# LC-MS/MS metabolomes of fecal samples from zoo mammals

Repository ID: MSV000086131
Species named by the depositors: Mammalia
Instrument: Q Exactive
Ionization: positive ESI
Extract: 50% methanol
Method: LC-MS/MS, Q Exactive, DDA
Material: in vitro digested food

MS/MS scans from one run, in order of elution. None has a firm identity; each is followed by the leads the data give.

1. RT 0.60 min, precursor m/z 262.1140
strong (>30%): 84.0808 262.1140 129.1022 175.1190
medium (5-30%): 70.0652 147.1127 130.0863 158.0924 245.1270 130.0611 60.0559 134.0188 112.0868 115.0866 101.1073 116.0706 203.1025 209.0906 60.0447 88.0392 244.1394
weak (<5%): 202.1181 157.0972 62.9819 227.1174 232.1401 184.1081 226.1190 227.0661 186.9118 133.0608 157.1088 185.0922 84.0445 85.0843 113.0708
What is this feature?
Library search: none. No confident formula. Low-mass fragments fit 158.0924 C6H12N3O2+, 60.0447 C2H6NO+.

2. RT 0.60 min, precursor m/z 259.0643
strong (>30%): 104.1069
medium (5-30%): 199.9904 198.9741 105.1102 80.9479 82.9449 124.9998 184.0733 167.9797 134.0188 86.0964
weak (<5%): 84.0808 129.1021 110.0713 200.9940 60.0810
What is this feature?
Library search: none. No confident formula. Mass differences fit C3H9N to 199.9904.

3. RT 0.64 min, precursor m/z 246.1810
strong (>30%): 147.1127 [C6H15N2O2+] 129.1022 [C6H13N2O+] 72.0808 [C4H10N+] 130.0863 [C6H12NO2+]
medium (5-30%): 84.0808 [C5H10N+] 246.1811 [precursor]
weak (<5%): 84.0444 145.0606 101.1074 134.0447 228.1708 229.1548 148.1165 55.0546 85.0285 175.1189 70.0653
Identity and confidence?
[M+H]+ of C11H23N3O3; a weak lead is Valyllysine, CC(C)C(N)C(=O)NC(CCCCN)C(=O)O or something close to it. Class: Carboxylic acids and derivatives. (p = 0.62).
Possible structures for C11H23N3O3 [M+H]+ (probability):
- Valyllysine, CC(C)C(N)C(=O)NC(CCCCN)C(=O)O: 62%
- something else: 38%

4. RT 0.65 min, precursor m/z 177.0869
strong (>30%): 60.0447 [C2H6NO+]
medium (5-30%): 74.0600 [C3H8NO+] 90.0550 [C3H8NO2+] 159.0764 [C6H11N2O3+] 177.0869 [precursor] 120.0655 [C4H10NO3+] 131.0815 [C5H11N2O2+]
weak (<5%): 84.0444 56.0499
Best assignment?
[M+H]+ of C6H12N2O4; a weak lead is H-ser-ala-oh, CC(NC(=O)C(N)CO)C(=O)O or something close to it. Class: Carboxylic acids and derivatives. (p = 0.60).
Possible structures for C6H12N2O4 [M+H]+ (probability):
- H-ser-ala-oh, CC(NC(=O)C(N)CO)C(=O)O: 60%
- something else: 40%

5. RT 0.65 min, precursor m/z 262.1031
strong (>30%): 134.0447 [C4H8NO4+] 244.0926 [C9H14N3O5+] 84.0444 [C4H6NO+] 227.0661 [C9H11N2O5+] 83.0603 [C4H7N2+] 245.0762 [C9H13N2O6+]
medium (5-30%): 84.0808 [C5H10N+] 88.0393 [C3H6NO2+] 133.0608 [C4H9N2O3+] 181.0605 [C8H9N2O3+] 101.0709 [C4H9N2O+] 185.0557 [C7H9N2O4+] 199.0710 [C8H11N2O4+] 130.0500 [C5H8NO3+] 116.0342 [C4H6NO3+] 129.1022 [C6H13N2O+] 182.0447 [C8H8NO4+] 209.0562 [C9H9N2O4+] 147.0765 [C5H11N2O3+]
weak (<5%): 129.0660 [C5H9N2O2+] 102.0546 [C4H8NO2+] 200.0546 [C8H10NO5+] 226.0819 [C9H12N3O4+] 70.0652 [C4H8N+] 147.1127 70.0289 228.0498 87.0554 155.0813 175.1188 139.0503 164.0339 198.0870 202.0825
Which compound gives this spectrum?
[M+H]+ of C9H15N3O6; a weak lead is Gln-Asp, NC(=O)CCC(N)C(=O)NC(CC(=O)O)C(=O)O or something close to it. Class: Carboxylic acids and derivatives. (p = 0.51).
Possible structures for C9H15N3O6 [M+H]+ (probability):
- Gln-Asp, NC(=O)CCC(N)C(=O)NC(CC(=O)O)C(=O)O: 51%
- aspartylglutamine, NC(=O)CCC(NC(=O)C(N)CC(=O)O)C(=O)O: 4%
- glu-asn, NC(=O)CC(NC(=O)C(N)CCC(=O)O)C(=O)O: 3%
- something else: 42%

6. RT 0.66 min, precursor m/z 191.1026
strong (>30%): 120.0655 [C4H10NO3+]
medium (5-30%): 74.0601 [C3H8NO+] 130.0499 [C5H8NO3+] 173.0920 [C7H13N2O3+] 102.0550 [C4H8NO2+]
weak (<5%): 70.0652 [C4H8N+] 191.1031 [precursor] 84.0444 88.0393 56.0498 73.0284 134.0448 62.0602 110.0237 128.0705
What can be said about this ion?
[M+H]+ of C7H14N2O4; a weak lead is alanyl-threonine, CC(N)C(=O)NC(C(=O)O)C(C)O or something close to it. Class: Carboxylic acids and derivatives. (p = 0.51).
Possible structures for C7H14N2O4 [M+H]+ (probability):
- alanyl-threonine, CC(N)C(=O)NC(C(=O)O)C(C)O: 51%
- something else: 49%

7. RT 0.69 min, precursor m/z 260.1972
strong (>30%): 147.1128 [C6H15N2O2+] 86.0964 [C5H12N+] 129.1022 [C6H13N2O+] 84.0808 [C5H10N+] 130.0863 [C6H12NO2+]
medium (5-30%): 86.0601 [C4H8NO+] 260.1968 [precursor] 70.0653 [C4H8N+] 143.0817 [C6H11N2O2+] 84.0444 [C4H6NO+] 171.0763
weak (<5%): 101.1073 [C5H13N2+] 147.0764 243.1700 242.1859 148.1167 130.0498 69.0701 110.0713 225.1593 161.1283
Best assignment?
Ion C12H26N3O3+, likely [M+H]+ of C12H25N3O3; structure open. Class: Carboxylic acids and derivatives. (p = 0.98).
Possible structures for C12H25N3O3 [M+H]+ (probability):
- isoleucyl-lysine, CCC(C)C(N)C(=O)NC(CCCCN)C(=O)O: 20%
- leucyllysine, CC(C)CC(N)C(=O)NC(CCCCN)C(=O)O: 12%
- something else: 68%

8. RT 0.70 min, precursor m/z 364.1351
strong (>30%): 189.0870 [C7H13N2O4+] 144.0656 [C6H10NO3+] 152.0567 148.0604 [C5H10NO4+] 74.0601 [C3H8NO+] 203.0521
medium (5-30%): 171.0766 [C7H11N2O3+] 130.0499 [C5H8NO3+] 217.0820 [C8H13N2O5+] 102.0550 [C4H8NO2+] 84.0444 [C4H6NO+] 70.0653 [C4H8N+] 185.0418 159.0767 [C6H11N2O3+] 88.0393 [C3H6NO2+] 199.0710 [C8H11N2O4+] 84.0808 [C5H10N+] 129.0659 [C5H9N2O2+] 126.0550 [C6H8NO2+] 129.1022 [C6H13N2O+] 249.1090 [C9H17N2O6+] 231.0975 [C9H15N2O5+] 185.0563 [C7H9N2O4+] 110.0713 [C5H8N3+] 259.0919 [C10H15N2O6+] 246.1082 [C9H16N3O5+] 60.0446 [C2H6NO+] 106.0499 [C3H8NO3+] 131.0815 [C5H11N2O2+] 185.0923 [C8H13N2O3+] 181.0605 [C8H9N2O3+] 203.1019 [C8H15N2O4+] 347.0939 72.0810 [C4H10N+] 154.0499 [C7H8NO3+] 207.0970 [C7H15N2O5+]
Annotation?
[M+H]+ of C13H21N3O9; a weak lead is Asp-Thr-Glu, CC(O)C(NC(=O)C(N)CC(=O)O)C(=O)NC(CCC(=O)O)C(=O)O or something close to it. (p = 0.50).
Possible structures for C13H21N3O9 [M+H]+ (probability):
- Asp-Thr-Glu, CC(O)C(NC(=O)C(N)CC(=O)O)C(=O)NC(CCC(=O)O)C(=O)O: 19%
- Ser-Glu-Glu, NC(CO)C(=O)NC(CCC(=O)O)C(=O)NC(CCC(=O)O)C(=O)O: 5%
- something else: 76%

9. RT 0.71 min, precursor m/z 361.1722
strong (>30%): 129.1022 [C6H13N2O+] 70.0652 [C4H8N+] 157.0972 [C7H13N2O2+] 72.0809 [C4H10N+] 84.0808 [C5H10N+] 185.0920 [C8H13N2O3+]
medium (5-30%): 175.1190 [C6H15N4O2+] 159.0763 [C6H11N2O3+] 86.0964 [C5H12N+] 147.1129 [C6H15N2O2+] 133.0608 [C4H9N2O3+] 274.1390 [C11H20N3O5+] 60.0447 [C2H6NO+] 147.0761 [C5H11N2O3+] 177.0871 [C6H13N2O4+] 187.0712 [C7H11N2O4+] 187.1075 [C8H15N2O3+] 187.1435 [C9H19N2O2+] 262.1389 [C10H20N3O5+] 130.0863 [C6H12NO2+] 130.0495 [C5H8NO3+] 201.1230 [C9H17N2O3+] 116.0708 [C5H10NO2+] 183.1131 [C9H15N2O2+] 134.0447 [C4H8NO4+] 84.0442 [C4H6NO+] 326.1454 169.0969 [C8H13N2O2+] 101.0708 [C4H9N2O+] 245.0767 [C9H13N2O6+] 110.0714 [C5H8N3+] 102.0549 [C4H8NO2+] 158.0923 [C6H12N3O2+] 148.0604 [C5H10NO4+] 60.0559
weak (<5%): 182.1288 [C9H16N3O+]
What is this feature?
Ion C14H25N4O7+, likely [M+H]+ of C14H24N4O7; structure open. Class: Polypeptides. (p = 0.88)

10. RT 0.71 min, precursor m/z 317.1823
strong (>30%): 86.0964 [C5H12N+] 129.1022 [C6H13N2O+] 70.0652 [C4H8N+] 133.0607 [C4H9N2O3+] 86.0600 [C4H8NO+] 84.0808 [C5H10N+] 157.1335 [C8H17N2O+] 204.0978 [C7H14N3O4+]
medium (5-30%): 187.0711 [C7H11N2O4+] 143.1178 [C7H15N2O+] 143.0814 [C6H11N2O2+] 72.0808 [C4H10N+] 185.1283 [C9H17N2O2+] 147.1128 [C6H15N2O2+] 171.0764 [C7H11N2O3+] 87.0552 [C3H7N2O+] 130.0862 [C6H12NO2+] 171.1128 [C8H15N2O2+] 84.0443 [C4H6NO+] 148.0604 [C5H10NO4+] 241.0809 283.0925 155.0815 [C7H11N2O2+] 199.1077 [C9H15N2O3+] 203.1020 [C8H15N2O4+] 102.0549 [C4H8NO2+] 127.0865 [C6H11N2O+] 130.0499 [C5H8NO3+] 205.0817 [C7H13N2O5+] 157.0973 [C7H13N2O2+] 110.0713 [C5H8N3+] 159.1132 [C7H15N2O2+] 88.0393 [C3H6NO2+]
weak (<5%): 204.1349 [C8H18N3O3+] 141.1023 [C7H13N2O+] 126.0914 [C7H12NO+]
Best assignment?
[M+H]+ of C13H24N4O5; a weak lead is Ile-Ala-Asn, CCC(C)C(N)C(=O)NC(C)C(=O)NC(CC(N)=O)C(=O)O or something close to it. Class: Polypeptides. (p = 0.51).
Possible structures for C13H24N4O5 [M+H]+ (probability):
- Ile-Ala-Asn, CCC(C)C(N)C(=O)NC(C)C(=O)NC(CC(N)=O)C(=O)O: 41%
- something else: 59%

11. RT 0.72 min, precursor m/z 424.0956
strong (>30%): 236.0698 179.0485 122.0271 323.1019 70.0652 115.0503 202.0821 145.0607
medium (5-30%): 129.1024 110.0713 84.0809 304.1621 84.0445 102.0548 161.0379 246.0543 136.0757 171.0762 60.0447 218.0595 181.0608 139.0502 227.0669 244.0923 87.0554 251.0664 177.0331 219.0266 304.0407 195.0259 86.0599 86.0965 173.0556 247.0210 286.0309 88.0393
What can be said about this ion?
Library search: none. Candidate ion formulas, none certain: C21H18N3O5S+ 0.21. Low-mass fragments fit 173.0556 C6H9N2O4+, 171.0762 C7H11N2O3+, 145.0607 C5H9N2O3+, 139.0502 C6H7N2O2+, 136.0757 C8H10NO+, 129.1024 C6H13N2O+, 115.0503 C4H7N2O2+, 110.0713 C5H8N3+, 102.0548 C4H8NO2+, 88.0393 C3H6NO2+, 87.0554 C3H7N2O+, 86.0965 C5H12N+, 86.0599 C4H8NO+, 84.0809 C5H10N+, 84.0445 C4H6NO+, 70.0652 C4H8N+, 60.0447 C2H6NO+. Possible markers: 136.0757 (tyrosine immonium), 110.0713 (histidine immonium), 84.0809 (lysine or pipecolate immonium).

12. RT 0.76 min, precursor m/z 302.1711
strong (>30%): 203.1025 [C8H15N2O4+] 70.0652 [C4H8N+]
medium (5-30%): 72.0809 [C4H10N+] 169.1336 [C9H17N2O+] 86.0964 [C5H12N+] 197.1286 [C10H17N2O2+]
weak (<5%): 183.1128 [C9H15N2O2+] 185.0921 204.1068 173.0556 302.1709 [precursor] 182.1288
Best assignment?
[M+H]+ of C13H23N3O5; a weak lead is Val-Pro-Ser, CC(C)C(N)C(=O)N1CCCC1C(=O)NC(CO)C(=O)O or something close to it. Class: Polypeptides. (p = 0.59).
Possible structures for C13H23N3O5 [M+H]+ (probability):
- Val-Pro-Ser, CC(C)C(N)C(=O)N1CCCC1C(=O)NC(CO)C(=O)O: 59%
- something else: 41%

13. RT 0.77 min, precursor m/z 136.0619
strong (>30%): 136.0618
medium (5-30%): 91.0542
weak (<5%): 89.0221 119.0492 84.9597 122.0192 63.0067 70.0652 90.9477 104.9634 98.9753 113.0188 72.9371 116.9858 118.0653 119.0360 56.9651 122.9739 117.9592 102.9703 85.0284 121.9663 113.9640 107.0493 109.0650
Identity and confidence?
Tentative composition C5H6N5+.

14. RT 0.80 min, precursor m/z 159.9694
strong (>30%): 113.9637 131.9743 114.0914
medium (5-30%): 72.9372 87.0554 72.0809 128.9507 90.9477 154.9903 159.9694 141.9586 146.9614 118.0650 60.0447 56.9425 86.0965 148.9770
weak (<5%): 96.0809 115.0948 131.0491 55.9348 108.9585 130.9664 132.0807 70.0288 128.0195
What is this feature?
Likely inorganic or metal-containing ion. (p = 0.80)

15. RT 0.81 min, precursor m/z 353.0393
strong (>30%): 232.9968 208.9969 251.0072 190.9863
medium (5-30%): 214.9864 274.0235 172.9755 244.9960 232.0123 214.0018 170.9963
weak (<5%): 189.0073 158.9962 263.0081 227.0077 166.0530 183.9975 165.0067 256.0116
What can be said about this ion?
Likely metal adduct ion. (p = 0.87)

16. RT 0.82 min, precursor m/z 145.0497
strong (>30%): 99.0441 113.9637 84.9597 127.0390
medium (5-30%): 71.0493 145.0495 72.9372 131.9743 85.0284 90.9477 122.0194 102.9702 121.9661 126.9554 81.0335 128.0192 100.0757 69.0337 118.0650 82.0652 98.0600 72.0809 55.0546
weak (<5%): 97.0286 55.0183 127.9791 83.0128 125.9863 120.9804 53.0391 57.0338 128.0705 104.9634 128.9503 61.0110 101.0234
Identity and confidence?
The ion is C6H9O4+. Much of the strong signal is not assigned to this ion.
